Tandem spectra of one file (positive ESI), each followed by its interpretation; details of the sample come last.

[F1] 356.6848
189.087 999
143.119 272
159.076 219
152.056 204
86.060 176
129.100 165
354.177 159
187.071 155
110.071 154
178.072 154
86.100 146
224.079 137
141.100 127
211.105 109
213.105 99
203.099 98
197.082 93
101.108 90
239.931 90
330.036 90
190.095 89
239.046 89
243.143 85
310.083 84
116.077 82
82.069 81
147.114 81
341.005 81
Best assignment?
Low-mass fragments fit 143.119 C7H15N2O+, 110.071 C5H8N3+, 101.108 C5H13N2+, 86.060 C4H8NO+. Commonly read as 110.071 (histidine immonium), though other structures fit. Elutes at 1.2 min.

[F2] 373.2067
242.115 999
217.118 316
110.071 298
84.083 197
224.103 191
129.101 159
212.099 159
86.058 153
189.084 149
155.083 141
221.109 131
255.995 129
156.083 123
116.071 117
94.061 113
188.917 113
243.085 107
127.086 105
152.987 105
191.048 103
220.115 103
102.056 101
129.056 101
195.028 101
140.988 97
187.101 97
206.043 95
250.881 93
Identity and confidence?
Low-mass fragments fit 116.071 C5H10NO2+, 102.056 C4H8NO2+. Elutes at 1.3 min.

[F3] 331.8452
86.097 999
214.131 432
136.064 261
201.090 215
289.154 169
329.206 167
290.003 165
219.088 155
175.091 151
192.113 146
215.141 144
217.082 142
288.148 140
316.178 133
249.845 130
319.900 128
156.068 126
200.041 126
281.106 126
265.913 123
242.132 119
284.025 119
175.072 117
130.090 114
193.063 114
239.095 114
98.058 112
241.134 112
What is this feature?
Low-mass fragments fit 86.097 C5H12N+. Commonly read as 86.097 (leucine or isoleucine immonium), though other structures fit. Elutes at 1.5 min.

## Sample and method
Organism or sample type: Bifidobacterium adolescentis
MS platform: maXis
Strain: Bifidobacterium adolescentis L2_32
Material: bacterial culture
Extract: methanol
Method: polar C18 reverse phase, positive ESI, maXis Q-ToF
Medium: fecal culture medium with bile salts
Time: 72 h anaerobic incubation
Data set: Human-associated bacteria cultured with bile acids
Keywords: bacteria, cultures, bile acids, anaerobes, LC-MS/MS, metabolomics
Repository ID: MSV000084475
